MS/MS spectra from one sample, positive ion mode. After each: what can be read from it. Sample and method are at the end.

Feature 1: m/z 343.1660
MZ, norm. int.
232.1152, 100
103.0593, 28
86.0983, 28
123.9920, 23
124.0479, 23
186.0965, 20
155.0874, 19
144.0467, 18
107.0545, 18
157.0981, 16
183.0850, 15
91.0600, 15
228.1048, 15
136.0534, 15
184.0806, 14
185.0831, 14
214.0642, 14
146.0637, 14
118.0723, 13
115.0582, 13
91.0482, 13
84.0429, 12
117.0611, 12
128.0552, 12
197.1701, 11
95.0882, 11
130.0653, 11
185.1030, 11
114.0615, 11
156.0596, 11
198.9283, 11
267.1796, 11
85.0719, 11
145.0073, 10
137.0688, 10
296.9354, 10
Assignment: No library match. No formula scored well. By mass alone: 155.0874 C12H11+, 130.0653 C9H8N+. RT 1.3 min.

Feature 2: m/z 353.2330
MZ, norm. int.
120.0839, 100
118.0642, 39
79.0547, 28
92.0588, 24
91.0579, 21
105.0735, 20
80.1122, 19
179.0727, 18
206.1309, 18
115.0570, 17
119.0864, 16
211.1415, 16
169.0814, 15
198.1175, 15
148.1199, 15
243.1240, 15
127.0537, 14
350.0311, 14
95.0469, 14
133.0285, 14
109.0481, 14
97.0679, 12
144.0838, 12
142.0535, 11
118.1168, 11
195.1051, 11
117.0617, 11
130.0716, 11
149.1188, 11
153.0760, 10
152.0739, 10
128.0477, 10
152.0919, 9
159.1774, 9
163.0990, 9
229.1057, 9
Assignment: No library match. No formula scored well. By mass alone: 163.0990 C8H11N4+, 149.1188 C7H17O3+, 119.0864 C9H11+, 79.0547 C6H7+. RT 1.4 min.

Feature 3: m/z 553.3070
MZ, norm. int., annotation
440.2209, 100, C24H30N3O5+
343.1650, 37, C14H23N4O6+
297.1605, 20, C18H21N2O2+
441.2232, 19, 
230.0816, 17, C11H10N4O2+•
553.3079, 16, C30H41N4O6+ (precursor)
344.1723, 6, 
212.0723, 5, C13H10NO2+
231.0863, 4, 
442.2345, 4, 
298.1684, 4, 
138.0533, 3, 
251.1447, 3, 
439.2383, 3, 
86.0982, 3, 
325.1585, 2, 
252.1450, 2, 
154.0862, 2, 
120.0847, 2, 
412.2296, 2, 
394.2162, 1, 
345.1762, 1, 
186.0946, 1, 
233.1336, 1, 
229.1561, 1, 
152.0592, 1, 
507.3022, 1, 
126.0584, 1, 
Assignment: Ion formula probably C30H41N4O6+. Estimated probability 0.51. RT 1.5 min.

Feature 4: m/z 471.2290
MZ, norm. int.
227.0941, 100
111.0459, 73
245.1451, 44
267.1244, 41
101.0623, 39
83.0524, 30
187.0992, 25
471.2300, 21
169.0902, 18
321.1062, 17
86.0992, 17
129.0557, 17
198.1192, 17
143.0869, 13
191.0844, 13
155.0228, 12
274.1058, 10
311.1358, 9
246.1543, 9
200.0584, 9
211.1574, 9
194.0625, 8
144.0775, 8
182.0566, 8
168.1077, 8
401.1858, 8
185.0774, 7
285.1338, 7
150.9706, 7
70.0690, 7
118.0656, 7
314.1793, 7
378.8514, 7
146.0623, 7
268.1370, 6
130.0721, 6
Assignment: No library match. No formula scored well. By mass alone: 144.0775 C5H10N3O2+, 143.0869 C11H11+, 129.0557 C6H9O3+, 118.0656 C8H8N+. RT 1.4 min.

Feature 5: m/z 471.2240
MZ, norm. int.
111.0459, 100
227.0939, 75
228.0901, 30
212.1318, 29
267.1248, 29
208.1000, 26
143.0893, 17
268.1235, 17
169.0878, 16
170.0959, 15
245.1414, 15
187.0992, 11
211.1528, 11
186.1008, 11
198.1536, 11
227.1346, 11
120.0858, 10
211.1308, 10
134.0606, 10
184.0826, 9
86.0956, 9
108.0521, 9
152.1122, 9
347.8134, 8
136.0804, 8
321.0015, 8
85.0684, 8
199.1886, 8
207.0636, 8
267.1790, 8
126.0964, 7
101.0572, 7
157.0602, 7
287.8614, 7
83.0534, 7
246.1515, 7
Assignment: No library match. No formula scored well. By mass alone: 169.0878 C9H13O3+. RT 1.4 min.

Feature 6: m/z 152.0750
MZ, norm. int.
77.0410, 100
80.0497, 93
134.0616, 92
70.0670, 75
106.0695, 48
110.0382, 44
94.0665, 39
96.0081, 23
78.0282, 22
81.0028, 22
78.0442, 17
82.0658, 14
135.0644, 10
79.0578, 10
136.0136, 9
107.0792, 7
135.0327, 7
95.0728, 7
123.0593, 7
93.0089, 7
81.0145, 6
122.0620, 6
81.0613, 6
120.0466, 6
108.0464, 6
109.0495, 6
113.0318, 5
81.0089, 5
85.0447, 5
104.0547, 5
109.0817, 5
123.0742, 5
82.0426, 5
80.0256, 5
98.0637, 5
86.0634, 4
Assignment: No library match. No formula scored well. Losses from the precursor: CH2O2 to 106.0695. RT 0.8 min.

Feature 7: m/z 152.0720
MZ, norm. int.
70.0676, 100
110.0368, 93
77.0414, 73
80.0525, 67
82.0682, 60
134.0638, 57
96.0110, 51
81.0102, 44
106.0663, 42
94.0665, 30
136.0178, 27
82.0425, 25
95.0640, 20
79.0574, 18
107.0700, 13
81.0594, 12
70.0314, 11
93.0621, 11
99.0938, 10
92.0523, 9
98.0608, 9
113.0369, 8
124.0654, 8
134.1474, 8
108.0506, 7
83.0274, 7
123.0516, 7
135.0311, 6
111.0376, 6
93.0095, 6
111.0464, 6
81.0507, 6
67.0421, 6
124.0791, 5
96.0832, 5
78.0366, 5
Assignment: Ion formula probably C8H10NO2+. Some main peaks are unassigned, so the spectrum may be mixed. RT 0.8 min.

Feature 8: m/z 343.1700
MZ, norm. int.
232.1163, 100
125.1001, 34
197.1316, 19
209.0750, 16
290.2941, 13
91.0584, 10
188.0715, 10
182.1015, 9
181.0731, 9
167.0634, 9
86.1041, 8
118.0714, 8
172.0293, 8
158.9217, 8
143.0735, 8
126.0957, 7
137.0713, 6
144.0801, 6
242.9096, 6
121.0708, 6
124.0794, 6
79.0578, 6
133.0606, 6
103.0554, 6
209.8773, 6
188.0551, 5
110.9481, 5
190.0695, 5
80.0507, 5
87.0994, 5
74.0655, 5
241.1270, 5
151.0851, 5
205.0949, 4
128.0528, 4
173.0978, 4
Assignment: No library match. No formula scored well. By mass alone: 103.0554 C8H7+, 80.0507 C5H6N+. RT 1.4 min.

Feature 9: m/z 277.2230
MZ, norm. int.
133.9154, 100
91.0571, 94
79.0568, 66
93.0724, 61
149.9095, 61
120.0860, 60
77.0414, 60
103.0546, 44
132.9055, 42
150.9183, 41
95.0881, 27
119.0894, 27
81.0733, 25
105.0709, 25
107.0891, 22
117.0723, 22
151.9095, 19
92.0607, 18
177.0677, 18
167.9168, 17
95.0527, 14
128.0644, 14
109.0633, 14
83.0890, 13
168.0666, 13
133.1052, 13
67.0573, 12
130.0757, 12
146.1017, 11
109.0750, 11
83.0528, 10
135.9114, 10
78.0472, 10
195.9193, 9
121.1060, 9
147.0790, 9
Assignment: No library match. No formula scored well. RT 1.4 min.

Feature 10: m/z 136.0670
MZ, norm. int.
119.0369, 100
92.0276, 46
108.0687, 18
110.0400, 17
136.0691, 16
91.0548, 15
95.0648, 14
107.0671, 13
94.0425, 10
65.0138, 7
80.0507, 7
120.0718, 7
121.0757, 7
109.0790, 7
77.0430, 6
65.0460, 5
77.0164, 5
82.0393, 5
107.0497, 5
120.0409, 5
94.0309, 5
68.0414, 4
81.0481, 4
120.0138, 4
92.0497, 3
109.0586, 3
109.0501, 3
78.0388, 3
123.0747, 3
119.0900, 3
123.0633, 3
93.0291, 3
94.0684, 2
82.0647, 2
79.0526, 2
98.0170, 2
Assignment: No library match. No formula scored well. RT 1.0 min.

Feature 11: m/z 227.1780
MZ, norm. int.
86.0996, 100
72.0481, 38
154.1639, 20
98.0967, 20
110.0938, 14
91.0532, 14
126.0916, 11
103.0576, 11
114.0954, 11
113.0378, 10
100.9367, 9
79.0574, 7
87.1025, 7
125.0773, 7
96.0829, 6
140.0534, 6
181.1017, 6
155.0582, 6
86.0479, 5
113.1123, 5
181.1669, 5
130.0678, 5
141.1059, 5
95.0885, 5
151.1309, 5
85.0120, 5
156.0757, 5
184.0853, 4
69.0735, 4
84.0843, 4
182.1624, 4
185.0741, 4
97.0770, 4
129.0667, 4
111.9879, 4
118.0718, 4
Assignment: Ion formula probably C12H23N2O2+. Some main peaks are unassigned, so the spectrum may be mixed. RT 1.2 min.

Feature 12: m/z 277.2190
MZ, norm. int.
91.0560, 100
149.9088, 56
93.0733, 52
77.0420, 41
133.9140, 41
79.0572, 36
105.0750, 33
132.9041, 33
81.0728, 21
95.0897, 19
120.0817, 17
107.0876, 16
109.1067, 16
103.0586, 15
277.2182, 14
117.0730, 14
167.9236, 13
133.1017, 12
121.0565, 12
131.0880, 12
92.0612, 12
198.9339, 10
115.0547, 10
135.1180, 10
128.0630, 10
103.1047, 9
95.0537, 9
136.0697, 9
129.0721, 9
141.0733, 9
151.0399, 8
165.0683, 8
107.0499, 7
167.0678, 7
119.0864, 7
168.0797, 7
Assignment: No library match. No formula scored well. By mass alone: 135.1180 C10H15+, 119.0864 C9H11+, 107.0499 C7H7O+. RT 1.4 min.

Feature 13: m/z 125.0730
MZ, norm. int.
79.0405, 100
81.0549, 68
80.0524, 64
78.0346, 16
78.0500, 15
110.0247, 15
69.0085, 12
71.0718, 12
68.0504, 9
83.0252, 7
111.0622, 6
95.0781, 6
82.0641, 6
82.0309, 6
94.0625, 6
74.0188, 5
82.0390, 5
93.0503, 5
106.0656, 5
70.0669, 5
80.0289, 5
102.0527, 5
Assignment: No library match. No formula scored well. By mass alone: 83.0252 C3H3N2O+, 78.0346 C5H4N+, 69.0085 C2HN2O+, 68.0504 C4H6N+. RT 0.8 min.

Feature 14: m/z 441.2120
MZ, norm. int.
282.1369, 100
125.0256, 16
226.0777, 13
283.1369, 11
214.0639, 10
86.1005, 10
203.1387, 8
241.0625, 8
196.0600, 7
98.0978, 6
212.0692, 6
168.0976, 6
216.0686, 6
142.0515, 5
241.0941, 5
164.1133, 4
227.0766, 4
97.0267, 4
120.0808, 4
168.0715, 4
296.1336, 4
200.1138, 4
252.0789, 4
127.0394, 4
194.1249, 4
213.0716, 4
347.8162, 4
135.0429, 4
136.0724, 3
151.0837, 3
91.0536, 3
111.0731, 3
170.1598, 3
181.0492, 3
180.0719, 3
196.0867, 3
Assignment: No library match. No formula scored well. By mass alone: 142.0515 C6H8NO3+, 98.0978 C6H12N+. RT 1.5 min.

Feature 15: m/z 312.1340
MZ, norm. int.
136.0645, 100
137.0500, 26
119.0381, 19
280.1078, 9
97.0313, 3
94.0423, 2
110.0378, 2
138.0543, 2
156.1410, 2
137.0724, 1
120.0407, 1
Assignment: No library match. Candidate ion formulas, none certain: C10H23N3O6P+ (score 0.14, explains 71%). RT 0.8 min.

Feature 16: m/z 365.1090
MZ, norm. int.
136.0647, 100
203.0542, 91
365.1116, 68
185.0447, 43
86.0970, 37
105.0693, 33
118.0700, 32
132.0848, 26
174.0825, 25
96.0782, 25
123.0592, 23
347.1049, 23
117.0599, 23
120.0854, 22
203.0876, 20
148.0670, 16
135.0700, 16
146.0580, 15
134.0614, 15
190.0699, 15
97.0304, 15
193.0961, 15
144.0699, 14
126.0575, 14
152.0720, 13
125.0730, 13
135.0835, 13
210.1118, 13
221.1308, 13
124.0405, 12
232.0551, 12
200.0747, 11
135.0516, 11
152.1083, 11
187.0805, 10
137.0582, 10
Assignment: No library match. No formula scored well. Losses from the precursor: C6H10O5 to 203.0542, C6H12O6 to 185.0447. By mass alone: 152.1083 C9H14NO+, 152.0720 C8H10NO2+, 124.0405 C6H6NO2+, 86.0970 C5H12N+. RT 0.7 min.

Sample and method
Mass spectrometer: Xevo G2 Q-Tof
Preparation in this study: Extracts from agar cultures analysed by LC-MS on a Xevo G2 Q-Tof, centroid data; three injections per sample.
Run details: medium: PDA; run type: medium control
Project: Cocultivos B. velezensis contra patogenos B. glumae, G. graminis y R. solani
